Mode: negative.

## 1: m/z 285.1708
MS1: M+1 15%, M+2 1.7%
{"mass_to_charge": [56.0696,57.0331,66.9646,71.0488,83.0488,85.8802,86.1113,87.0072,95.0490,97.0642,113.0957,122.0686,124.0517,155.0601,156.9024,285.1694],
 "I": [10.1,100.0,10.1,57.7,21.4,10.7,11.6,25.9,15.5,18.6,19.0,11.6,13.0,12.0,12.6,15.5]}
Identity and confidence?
Ion formula probably C15H25O5-. RT = 189 s CE 60.

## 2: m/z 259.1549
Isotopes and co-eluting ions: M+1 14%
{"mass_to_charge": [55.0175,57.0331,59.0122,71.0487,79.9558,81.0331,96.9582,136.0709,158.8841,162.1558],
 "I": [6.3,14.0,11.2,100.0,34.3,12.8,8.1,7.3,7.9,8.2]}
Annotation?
Composition C13H23O5-; not identified further. RT = 187 s CE 60.

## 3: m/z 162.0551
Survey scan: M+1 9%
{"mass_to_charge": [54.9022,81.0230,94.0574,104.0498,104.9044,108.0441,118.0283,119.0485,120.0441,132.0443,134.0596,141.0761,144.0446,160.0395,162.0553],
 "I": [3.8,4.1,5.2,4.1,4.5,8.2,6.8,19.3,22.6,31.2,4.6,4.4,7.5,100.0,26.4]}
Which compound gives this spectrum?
Mass differences fit CH2O to 132.0443, C2H2O to 120.0441. RT = 191 s CE 60.

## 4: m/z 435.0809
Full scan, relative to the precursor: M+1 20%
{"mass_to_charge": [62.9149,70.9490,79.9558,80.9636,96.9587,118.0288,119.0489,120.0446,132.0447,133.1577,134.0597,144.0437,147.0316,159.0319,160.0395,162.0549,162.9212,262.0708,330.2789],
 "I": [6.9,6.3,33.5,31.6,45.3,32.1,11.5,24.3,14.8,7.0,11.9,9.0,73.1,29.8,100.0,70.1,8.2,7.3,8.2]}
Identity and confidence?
Candidate ion formulas, none certain: C18H19N4O5S2- (61% of fragment height). RT = 185 s CE 60.

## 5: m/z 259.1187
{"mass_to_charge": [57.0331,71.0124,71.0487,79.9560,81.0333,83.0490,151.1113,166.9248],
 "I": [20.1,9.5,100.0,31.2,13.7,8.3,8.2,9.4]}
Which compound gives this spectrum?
Ion formula probably C12H19O6-. This scan alone may not settle the call. The spectrum may be mixed. RT = 187 s CE 60.

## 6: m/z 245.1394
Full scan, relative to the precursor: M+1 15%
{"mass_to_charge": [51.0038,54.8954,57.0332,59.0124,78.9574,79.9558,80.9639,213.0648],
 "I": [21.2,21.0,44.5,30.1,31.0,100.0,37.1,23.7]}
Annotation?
Ion formula probably C12H21O5-. This scan alone may not settle the call. Some main peaks are unassigned, so the spectrum may be mixed. RT = 185 s CE 60.

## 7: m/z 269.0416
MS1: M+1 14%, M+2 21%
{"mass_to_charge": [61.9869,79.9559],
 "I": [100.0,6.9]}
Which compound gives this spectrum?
Composition C10H9N2O7-; not identified further. This scan alone may not settle the call. RT = 185 s CE 60.

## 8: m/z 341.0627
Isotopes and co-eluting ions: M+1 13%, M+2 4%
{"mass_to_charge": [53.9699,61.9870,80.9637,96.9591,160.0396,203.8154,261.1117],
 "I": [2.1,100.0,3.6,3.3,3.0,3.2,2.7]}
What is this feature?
Likely inorganic or metal-containing ion. Estimated probability 0.80. RT = 181 s CE 60.

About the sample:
Mass spectrometer: Thermo Q Exactive Orbitrap
Preparation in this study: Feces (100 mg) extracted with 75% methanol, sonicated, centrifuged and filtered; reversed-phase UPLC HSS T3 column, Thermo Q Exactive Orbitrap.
Run type: pooled QC
Sample: material: Feces; duration: 2 weeks; chromatography: Reversed phase; ACQUITY UPLC HSS T3 (100 x 2.1mm, 1.8um)
Title: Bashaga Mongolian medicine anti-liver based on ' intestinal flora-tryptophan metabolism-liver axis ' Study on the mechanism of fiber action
